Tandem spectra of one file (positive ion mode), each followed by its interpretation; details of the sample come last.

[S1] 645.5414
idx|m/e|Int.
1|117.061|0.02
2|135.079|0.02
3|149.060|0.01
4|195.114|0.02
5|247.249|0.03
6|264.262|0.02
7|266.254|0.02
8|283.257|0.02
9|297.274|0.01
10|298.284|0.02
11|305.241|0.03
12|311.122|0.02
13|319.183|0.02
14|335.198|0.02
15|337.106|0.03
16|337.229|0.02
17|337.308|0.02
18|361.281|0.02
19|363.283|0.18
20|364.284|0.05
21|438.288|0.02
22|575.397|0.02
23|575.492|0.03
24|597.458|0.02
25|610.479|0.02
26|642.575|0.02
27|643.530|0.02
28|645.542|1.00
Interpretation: Composition C39H74NaO5+; not identified further. Another ion of the same compound would help confirm this. RT 12.7 min.

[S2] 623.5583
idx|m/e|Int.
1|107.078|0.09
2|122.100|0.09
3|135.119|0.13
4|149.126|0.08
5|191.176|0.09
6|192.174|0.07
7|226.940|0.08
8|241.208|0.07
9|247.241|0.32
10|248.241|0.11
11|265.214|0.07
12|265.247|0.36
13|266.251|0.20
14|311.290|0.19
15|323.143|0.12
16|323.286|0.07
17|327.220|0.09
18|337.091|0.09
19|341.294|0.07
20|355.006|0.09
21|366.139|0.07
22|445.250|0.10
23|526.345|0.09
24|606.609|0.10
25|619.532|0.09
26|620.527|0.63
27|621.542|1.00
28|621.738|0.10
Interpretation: Composition C39H75O5+; not identified further. RT 12.7 min.

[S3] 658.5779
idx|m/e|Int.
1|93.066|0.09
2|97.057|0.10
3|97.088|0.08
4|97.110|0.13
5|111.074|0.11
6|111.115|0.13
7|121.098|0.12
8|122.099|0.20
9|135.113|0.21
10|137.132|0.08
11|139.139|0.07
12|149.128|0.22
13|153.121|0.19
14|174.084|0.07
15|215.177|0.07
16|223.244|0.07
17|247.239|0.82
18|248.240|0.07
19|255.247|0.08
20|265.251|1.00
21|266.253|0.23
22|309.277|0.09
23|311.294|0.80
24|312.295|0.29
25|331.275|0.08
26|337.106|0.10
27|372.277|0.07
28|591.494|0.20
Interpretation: Fragments with one fitting formula: 137.132 C10H17+. RT 12.8 min.

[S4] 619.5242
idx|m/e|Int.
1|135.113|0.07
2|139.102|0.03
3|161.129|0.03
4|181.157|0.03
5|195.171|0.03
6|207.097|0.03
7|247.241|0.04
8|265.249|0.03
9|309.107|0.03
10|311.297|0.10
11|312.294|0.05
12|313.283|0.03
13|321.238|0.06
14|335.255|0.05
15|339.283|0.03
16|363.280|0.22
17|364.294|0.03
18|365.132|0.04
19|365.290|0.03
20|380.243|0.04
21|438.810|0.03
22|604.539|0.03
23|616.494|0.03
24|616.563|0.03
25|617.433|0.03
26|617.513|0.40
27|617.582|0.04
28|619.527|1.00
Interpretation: Tentative composition C39H71O5+. A better scan would help confirm this. RT 12.9 min.

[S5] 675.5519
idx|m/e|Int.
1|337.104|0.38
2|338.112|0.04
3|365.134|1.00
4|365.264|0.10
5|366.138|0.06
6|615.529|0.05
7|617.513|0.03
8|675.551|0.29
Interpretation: Ranked ion formulas (unconfirmed): C40H76NaO6+ (score 0.09, explains 76%). RT 13.0 min.

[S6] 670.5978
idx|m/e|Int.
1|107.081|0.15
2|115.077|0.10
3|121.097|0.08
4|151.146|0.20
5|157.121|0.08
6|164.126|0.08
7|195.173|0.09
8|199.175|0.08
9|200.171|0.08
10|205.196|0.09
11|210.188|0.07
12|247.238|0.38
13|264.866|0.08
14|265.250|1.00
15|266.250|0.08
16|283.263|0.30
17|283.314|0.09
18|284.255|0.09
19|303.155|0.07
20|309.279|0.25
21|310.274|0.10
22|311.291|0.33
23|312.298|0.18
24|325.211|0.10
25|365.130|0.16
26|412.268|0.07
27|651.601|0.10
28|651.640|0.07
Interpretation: Fragments with one fitting formula: 121.097 C4H13N2O2+, 107.081 C3H11N2O2+. RT 13.0 min.

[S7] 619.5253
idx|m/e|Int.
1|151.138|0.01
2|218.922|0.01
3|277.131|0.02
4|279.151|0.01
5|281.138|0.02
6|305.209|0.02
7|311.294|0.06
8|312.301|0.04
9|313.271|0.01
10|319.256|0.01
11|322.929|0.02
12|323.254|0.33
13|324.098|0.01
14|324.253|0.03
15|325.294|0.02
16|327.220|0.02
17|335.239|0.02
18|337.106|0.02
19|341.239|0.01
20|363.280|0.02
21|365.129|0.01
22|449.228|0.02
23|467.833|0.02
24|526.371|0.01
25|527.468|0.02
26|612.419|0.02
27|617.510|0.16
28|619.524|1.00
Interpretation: Tentative composition C39H71O5+. A better scan would help confirm this. RT 13.1 min.

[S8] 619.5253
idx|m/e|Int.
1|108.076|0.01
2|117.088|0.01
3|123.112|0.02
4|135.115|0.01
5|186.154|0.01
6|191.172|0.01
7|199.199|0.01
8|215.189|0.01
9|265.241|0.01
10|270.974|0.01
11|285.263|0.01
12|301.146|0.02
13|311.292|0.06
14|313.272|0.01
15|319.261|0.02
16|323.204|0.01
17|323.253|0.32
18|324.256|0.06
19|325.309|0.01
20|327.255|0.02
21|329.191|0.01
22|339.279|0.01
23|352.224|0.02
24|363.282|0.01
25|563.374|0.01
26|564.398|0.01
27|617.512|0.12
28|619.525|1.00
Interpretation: Tentative composition C39H71O5+. A better scan would help confirm this. RT 13.1 min.

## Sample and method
Source: Homo sapiens
MS platform: maXis
Study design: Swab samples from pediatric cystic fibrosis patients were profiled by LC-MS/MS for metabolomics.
Method: maXis LC-MS/MS
Clinical group: pediatric cystic fibrosis
Dataset: Pediatric CF samples
Keywords: Cystic fibrosis, pediatric
